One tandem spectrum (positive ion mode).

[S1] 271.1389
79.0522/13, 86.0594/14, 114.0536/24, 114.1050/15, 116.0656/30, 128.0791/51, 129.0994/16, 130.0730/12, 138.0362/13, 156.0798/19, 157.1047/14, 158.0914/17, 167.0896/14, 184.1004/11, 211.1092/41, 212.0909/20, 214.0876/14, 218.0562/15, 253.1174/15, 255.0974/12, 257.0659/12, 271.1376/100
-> Small ions: 158.0914 C6H12N3O2+, 86.0594 C4H8NO+. No confident formula. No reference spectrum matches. It comes off at 107 s.

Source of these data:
Species: Mus musculus
Mass spectrometer: maXis
Sample metadata: antibiotics: none; treatment: high-fat diet; genotype: Iga knockout; strain: C57Bl/6; health: NASH, HCC, no IgA; time: 11 months; extract: ethanol-water (9:1); method: reverse phase C18, ESI positive, maXis Impact HD; material: feces
Project: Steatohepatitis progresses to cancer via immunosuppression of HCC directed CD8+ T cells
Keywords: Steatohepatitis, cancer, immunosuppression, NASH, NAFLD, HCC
